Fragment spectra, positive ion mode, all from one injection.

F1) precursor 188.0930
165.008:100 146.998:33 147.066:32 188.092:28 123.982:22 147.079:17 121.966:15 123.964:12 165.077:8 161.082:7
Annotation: Tentative composition C9H10N5+. The call may need more than this one scan. Much of the strong signal is not assigned to this ion. RT 11.7 min.

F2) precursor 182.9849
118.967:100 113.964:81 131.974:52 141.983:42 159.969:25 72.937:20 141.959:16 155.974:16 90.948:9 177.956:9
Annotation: Likely inorganic or metal-containing ion. Confidence 0.80. RT 11.8 min.

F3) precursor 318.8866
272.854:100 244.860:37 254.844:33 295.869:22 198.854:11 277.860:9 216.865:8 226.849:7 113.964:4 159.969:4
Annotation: Likely inorganic or metal-containing ion. Confidence 0.80. RT 11.9 min.

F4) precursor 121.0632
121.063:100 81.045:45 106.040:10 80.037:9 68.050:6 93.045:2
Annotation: Low-mass fragments fit 106.040 C5H4N3+, 81.045 C4H5N2+, 68.050 C4H6N+. RT 11.4 min.

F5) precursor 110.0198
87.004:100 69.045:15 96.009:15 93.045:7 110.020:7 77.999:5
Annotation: Probably not a sample metabolite as such: magnesium adduct ion, MgC2H4N3O+. A better scan would help confirm this. Confidence 0.90. RT 11.8 min.

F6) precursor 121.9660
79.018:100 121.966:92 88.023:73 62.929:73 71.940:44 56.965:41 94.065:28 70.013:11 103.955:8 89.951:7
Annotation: Likely inorganic or metal-containing ion. Confidence 0.80. RT 11.8 min.

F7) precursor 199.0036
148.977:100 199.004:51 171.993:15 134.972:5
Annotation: Likely inorganic or metal-containing ion. Confidence 0.80. RT 11.8 min.

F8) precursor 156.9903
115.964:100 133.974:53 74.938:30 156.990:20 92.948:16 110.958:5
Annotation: Likely inorganic or metal-containing ion. Confidence 0.80. RT 11.9 min.

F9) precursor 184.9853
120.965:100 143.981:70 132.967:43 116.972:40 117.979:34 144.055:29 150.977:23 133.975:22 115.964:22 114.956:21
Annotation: Likely inorganic or metal-containing ion. Confidence 0.80. RT 11.6 min.

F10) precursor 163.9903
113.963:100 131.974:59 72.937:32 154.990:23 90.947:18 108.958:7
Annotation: Likely inorganic or metal-containing ion. Confidence 0.80. RT 11.9 min.

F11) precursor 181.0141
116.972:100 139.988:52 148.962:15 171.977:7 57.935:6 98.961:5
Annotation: Likely inorganic or metal-containing ion. Confidence 0.80. RT 11.4 min.

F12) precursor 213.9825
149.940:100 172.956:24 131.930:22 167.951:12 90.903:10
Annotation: Likely inorganic or metal-containing ion. Confidence 0.80. RT 11.9 min.

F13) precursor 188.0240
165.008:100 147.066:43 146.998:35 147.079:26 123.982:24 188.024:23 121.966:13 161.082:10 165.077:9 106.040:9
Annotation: Probably not a sample metabolite as such: iron adduct ion, FeC5H12N2O2+. A better scan would help confirm this. Confidence 0.79. RT 11.6 min.

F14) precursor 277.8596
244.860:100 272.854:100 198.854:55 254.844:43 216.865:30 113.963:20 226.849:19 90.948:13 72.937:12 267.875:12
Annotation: Likely inorganic or metal-containing ion. Confidence 0.80. RT 11.9 min.

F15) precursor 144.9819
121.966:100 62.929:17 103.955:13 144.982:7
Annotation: Likely inorganic or metal-containing ion. Confidence 0.80. RT 11.9 min.

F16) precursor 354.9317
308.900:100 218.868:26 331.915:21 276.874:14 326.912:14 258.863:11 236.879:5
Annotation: Likely inorganic or metal-containing ion. Confidence 0.80. RT 11.9 min.

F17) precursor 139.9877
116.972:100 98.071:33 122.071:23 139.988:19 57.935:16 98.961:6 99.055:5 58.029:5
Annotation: Likely inorganic or metal-containing ion. A better scan would help confirm this. Confidence 0.78. RT 11.7 min.

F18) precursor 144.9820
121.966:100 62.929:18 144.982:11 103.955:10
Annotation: Likely inorganic or metal-containing ion. Confidence 0.80. RT 11.6 min.

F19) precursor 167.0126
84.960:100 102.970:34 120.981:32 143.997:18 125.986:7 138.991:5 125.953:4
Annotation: Likely inorganic or metal-containing ion. Confidence 0.80. RT 11.9 min.

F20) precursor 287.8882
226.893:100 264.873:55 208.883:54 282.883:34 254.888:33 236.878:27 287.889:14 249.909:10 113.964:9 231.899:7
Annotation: Likely inorganic or metal-containing ion. Confidence 0.80. RT 11.9 min.

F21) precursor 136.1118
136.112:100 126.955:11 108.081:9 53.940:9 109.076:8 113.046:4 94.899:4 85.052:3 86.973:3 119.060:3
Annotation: Ion formula C9H14N+; adduct and structure open. A better scan would help confirm this. RT 11.8 min.

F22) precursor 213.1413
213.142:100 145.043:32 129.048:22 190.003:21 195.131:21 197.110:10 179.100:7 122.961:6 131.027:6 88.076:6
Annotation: Mass differences fit H2O to 195.131. RT 11.7 min.

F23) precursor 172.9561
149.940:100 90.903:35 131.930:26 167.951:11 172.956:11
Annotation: Likely inorganic or metal-containing ion. Confidence 0.80. RT 11.9 min.

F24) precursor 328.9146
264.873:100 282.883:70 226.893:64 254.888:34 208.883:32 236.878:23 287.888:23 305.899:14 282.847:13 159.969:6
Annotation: Likely inorganic or metal-containing ion. Confidence 0.80. RT 11.9 min.

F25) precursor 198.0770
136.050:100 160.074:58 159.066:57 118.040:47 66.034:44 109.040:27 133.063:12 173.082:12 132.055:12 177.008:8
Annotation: Mass differences fit C5H8O4 to 66.034. Low-mass fragments fit 118.040 C6H4N3+, 66.034 C4H4N+. RT 11.5 min.

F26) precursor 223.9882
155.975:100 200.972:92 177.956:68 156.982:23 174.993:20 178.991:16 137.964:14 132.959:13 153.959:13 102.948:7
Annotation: Likely inorganic or metal-containing ion. Confidence 0.80. RT 11.8 min.

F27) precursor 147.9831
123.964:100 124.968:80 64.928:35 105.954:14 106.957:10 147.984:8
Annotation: Likely inorganic or metal-containing ion. Confidence 0.80. RT 11.8 min.

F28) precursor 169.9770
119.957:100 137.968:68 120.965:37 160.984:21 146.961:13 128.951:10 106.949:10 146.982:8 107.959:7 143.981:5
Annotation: Likely inorganic or metal-containing ion. Confidence 0.80. RT 11.9 min.

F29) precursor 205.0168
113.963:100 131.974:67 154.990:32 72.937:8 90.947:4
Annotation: Likely inorganic or metal-containing ion. Confidence 0.80. RT 11.9 min.

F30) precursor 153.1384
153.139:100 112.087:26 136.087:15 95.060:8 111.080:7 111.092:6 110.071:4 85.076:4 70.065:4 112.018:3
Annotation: Ion formula C9H17N2+; adduct and structure open. A better scan would help confirm this. RT 11.7 min.

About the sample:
Source: Homo sapiens
Instrument: Q Exactive
Preparation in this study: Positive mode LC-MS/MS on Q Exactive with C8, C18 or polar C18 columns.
Method: positive mode, C18 column, Q Exactive
Project: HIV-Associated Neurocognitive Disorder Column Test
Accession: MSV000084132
